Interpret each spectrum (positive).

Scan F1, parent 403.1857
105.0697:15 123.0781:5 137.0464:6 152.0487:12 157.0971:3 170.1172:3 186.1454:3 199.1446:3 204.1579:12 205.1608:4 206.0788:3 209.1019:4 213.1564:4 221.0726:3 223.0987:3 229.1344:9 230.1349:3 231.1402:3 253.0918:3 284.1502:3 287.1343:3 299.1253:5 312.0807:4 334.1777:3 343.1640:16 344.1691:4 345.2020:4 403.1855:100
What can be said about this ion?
Mass differences fit C2H4O2 to 343.1640. By mass alone: 105.0697 C8H9+. It comes off at 164 s.

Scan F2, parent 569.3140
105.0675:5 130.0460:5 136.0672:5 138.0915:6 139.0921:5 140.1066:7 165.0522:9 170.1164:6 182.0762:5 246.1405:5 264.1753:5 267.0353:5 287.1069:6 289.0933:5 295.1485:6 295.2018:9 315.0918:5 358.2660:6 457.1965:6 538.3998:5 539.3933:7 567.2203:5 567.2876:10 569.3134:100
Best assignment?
Ion formula probably C24H50NaO13+. Another ion of the same compound would help confirm this. It comes off at 164 s.

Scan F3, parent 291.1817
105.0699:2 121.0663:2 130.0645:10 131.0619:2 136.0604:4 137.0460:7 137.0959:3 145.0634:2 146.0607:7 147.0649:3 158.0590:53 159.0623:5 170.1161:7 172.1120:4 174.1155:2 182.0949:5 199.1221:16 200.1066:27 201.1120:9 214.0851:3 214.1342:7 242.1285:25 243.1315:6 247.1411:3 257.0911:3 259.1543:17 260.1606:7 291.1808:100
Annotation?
Candidate ion formulas, none certain: C15H23N4O2+ (score 0.15, explains 72%). Mass differences fit CH4O to 259.1543. By mass alone: 172.1120 C12H14N+, 130.0645 C9H8N+. It comes off at 165 s.

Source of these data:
Organism or sample type: Cyanobacteria
Instrument: maXis
Title: Cyanobacteria Plate 32 33 34
